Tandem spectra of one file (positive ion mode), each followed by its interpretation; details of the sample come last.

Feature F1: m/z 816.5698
86.0985 / 44
104.1110 / 426
184.0752 / 278 "C12H10NO+"
219.1446 / 30
337.2705 / 35
421.2281 / 35
459.1990 / 35
459.2477 / 428
460.2495 / 86
496.3394 / 31
518.3220 / 1000
519.3230 / 312
520.3356 / 68
532.3239 / 41 "C23H51NO10P+"
544.3452 / 77
Result: Likely the lipid PC 36:3;O2 (C44H82NO10P, [M+H]+). This scan alone may not settle the call. (p = 0.71). tR 420 s.

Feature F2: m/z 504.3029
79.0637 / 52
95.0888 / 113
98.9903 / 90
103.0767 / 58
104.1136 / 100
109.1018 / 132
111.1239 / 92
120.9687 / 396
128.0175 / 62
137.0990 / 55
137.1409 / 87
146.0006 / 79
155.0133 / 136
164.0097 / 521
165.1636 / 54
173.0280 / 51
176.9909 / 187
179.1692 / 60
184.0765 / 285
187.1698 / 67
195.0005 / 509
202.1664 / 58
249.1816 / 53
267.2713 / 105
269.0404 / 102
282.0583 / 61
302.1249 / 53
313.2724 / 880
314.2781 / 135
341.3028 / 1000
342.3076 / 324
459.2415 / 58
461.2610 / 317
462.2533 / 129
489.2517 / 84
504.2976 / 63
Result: The ion is C23H48NNaO7P+. tR 422 s.

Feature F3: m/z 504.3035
85.1038 / 50
95.0881 / 72
98.9903 / 50
120.9711 / 570
121.1046 / 51
135.1221 / 72
137.1338 / 61
160.1214 / 83
164.0101 / 457
169.0298 / 49
169.1057 / 58
171.0371 / 50
173.0206 / 68
176.9927 / 281 "C3H7NaO5P+"
182.0157 / 50
183.0705 / 45
184.0384 / 68
184.0749 / 695 "C12H10NO+"
187.0748 / 51 "C12H11O2+"
195.0031 / 558 "C3H9NaO6P+"
200.0543 / 46
240.9497 / 61
244.9520 / 48
248.9687 / 53
267.2589 / 57
313.2740 / 665 "C19H37O3+ (loss of C4H11NNaO4P)"
314.2738 / 72
341.3053 / 1000 "C21H41O3+ (loss of C2H7NNaO4P)"
342.3091 / 123
343.3072 / 57
373.2392 / 46
459.2367 / 79
461.2593 / 334
462.2669 / 77
475.2484 / 50
484.2084 / 64
Result: Likely the lipid LPE 18:0 (C23H48NO7P, [M+Na]+). (p = 0.81). tR 423 s.

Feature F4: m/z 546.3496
86.1018 / 88
95.0898 / 45
104.1116 / 187
146.9841 / 1000 "C4H4O4P+"
147.9877 / 43
164.9952 / 80
184.0739 / 549
207.9997 / 49
285.2774 / 74
339.2871 / 83 "C19H40NaO3+"
340.2831 / 44 "C18H39NNaO3+"
341.3027 / 633
342.3064 / 163
485.2591 / 193
486.2588 / 60
487.2759 / 333
488.2821 / 74
544.3331 / 40
546.3469 / 87
Result: Ion C26H54NNaO7P+, likely [M+Na]+ of C26H54NO7P; structure open. Class: Glycerophospholipids. This scan alone may not settle the call. (p = 0.81). tR 425 s.

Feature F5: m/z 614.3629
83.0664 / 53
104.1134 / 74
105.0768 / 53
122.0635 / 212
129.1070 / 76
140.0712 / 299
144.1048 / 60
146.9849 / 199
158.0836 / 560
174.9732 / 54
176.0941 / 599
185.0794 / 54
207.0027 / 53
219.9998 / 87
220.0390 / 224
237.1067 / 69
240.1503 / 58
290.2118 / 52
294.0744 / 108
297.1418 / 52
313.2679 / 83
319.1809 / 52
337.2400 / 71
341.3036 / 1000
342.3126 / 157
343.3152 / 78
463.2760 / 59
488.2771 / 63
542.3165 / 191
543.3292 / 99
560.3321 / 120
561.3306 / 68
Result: Ion formula probably C28H57NO11P+. This ion alone may not settle the call. tR 425 s.

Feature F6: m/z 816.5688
86.1041 / 41
104.1094 / 49
146.9838 / 96 "C4H4O4P+"
184.0760 / 438 "C12H10NO+"
185.0799 / 60
337.2667 / 38
341.3041 / 116 "C21H41O3+"
342.3097 / 50
459.2558 / 50
487.2812 / 363 "C25H44O7P+"
488.2756 / 73
505.3067 / 47
518.3169 / 136
524.3600 / 71 "C29H50NO7+"
542.3328 / 38
544.3414 / 81 "C28H51NO7P+"
546.2794 / 40
546.3505 / 1000
547.3569 / 427
548.3588 / 50
Result: Likely the lipid PC 36:3;O2 (C44H82NO10P, [M+H]+). This scan alone may not settle the call. (p = 0.71). tR 427 s.

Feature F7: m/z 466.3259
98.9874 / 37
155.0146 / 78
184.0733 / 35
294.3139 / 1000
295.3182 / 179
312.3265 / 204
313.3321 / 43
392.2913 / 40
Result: The ion is C23H49NO6P+. This scan alone may not settle the call. tR 440 s.

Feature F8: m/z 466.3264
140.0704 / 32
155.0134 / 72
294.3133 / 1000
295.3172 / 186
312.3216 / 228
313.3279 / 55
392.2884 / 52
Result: The ion is C23H49NO6P+. This scan alone may not settle the call. tR 443 s.

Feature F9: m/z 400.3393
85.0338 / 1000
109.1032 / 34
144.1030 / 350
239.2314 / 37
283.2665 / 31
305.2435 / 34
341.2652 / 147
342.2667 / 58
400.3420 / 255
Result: The ion is C23H46NO4+. This scan alone may not settle the call. Some main peaks are unassigned, so the spectrum may be mixed. tR 446 s.

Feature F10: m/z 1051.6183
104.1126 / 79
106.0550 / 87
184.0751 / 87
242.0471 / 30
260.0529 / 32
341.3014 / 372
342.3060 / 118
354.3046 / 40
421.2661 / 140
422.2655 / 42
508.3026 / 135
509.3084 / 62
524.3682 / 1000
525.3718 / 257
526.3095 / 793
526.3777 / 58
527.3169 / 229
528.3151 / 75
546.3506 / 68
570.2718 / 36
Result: Ion formula probably C48H97N2O18P2+. Some main peaks are unassigned, so the spectrum may be mixed. tR 447 s.

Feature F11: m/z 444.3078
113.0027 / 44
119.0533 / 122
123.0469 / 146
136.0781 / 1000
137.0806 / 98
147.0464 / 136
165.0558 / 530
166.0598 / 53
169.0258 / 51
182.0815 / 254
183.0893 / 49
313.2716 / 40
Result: The ion is C27H42NO4+. This scan alone may not settle the call. Some main peaks are unassigned, so the spectrum may be mixed. tR 453 s.

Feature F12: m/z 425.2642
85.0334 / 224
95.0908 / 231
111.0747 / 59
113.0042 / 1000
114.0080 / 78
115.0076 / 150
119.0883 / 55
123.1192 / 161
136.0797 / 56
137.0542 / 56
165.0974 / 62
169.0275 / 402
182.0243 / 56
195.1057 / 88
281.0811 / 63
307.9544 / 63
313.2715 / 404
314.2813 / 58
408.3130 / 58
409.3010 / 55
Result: Ion formula probably C20H42O7P+. This scan alone may not settle the call. Some main peaks are unassigned, so the spectrum may be mixed. tR 455 s.

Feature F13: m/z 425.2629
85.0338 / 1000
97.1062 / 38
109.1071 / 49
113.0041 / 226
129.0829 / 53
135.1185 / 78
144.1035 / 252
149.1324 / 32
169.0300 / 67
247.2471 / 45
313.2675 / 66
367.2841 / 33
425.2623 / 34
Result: Ion formula probably C20H42O7P+. This scan alone may not settle the call. Some main peaks are unassigned, so the spectrum may be mixed. tR 460 s.

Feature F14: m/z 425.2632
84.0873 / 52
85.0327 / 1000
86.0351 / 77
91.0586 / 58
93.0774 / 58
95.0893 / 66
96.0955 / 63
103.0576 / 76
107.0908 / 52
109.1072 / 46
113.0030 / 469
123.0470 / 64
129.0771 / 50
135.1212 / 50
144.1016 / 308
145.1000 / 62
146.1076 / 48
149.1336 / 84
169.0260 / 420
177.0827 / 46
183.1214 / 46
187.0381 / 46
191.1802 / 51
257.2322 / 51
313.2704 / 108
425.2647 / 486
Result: Ion formula probably C20H42O7P+. This scan alone may not settle the call. Some main peaks are unassigned, so the spectrum may be mixed. tR 464 s.

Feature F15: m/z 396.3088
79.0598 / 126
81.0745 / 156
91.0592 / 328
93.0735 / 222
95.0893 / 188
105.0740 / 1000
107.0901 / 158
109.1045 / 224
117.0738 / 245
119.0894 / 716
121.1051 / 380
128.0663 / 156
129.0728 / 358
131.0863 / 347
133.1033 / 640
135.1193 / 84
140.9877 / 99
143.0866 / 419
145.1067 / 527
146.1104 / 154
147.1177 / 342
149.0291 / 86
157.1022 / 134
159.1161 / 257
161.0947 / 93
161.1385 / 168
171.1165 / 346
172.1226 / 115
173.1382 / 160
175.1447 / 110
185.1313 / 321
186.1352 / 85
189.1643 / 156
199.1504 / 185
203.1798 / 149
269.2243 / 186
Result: The ion is C23H42NO4+. This scan alone may not settle the call. Some main peaks are unassigned, so the spectrum may be mixed. tR 467 s.

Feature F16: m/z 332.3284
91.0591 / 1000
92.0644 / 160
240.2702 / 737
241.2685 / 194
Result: The ion is C23H42N+. This scan alone may not settle the call. Some main peaks are unassigned, so the spectrum may be mixed. tR 468 s.

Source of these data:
Species: Mus musculus
MS platform: maXis 4G
Material: jejunum
Extract: methanol-water (7:3)
Treatment: taurocholic acid gavage
Project: Bile acids gavage experiment
MassIVE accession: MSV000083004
